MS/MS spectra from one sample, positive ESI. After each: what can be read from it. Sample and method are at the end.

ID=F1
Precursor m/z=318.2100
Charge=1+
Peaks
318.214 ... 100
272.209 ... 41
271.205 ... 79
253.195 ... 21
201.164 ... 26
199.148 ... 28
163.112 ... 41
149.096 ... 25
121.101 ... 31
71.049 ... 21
Small ions: 71.049 C4H7O+. RT = 5.7 min

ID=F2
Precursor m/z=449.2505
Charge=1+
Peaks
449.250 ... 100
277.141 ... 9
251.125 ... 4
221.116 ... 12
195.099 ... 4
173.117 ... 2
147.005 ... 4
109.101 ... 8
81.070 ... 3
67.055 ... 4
Ion formula probably C23H38NaO7+. Estimated probability 0.61. RT = 5.7 min.
Annotated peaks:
- m/z 67.055 C5H7+
- m/z 81.070 C6H9+
- m/z 109.101 C8H13+
- m/z 147.005 C6H4NaO3+
- m/z 173.117 C9H17O3+
- m/z 195.099 C9H16NaO3+
- m/z 251.125 C12H20NaO4+ (C11H18O3 lost)
- m/z 277.141 C14H22NaO4+ (C9H16O3 lost)
- m/z 449.250 C23H38NaO7+ precursor

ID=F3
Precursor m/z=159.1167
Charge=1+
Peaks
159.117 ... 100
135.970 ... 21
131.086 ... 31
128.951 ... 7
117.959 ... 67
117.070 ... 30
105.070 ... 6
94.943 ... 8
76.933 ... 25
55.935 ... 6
Composition C12H15+; not identified further. RT = 5.7 min

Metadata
Acquired on: Q Exactive
Preparation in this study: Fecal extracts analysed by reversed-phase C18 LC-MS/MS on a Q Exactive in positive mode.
Run type: medium control
Dataset: ONR Primary - Rat - fecal
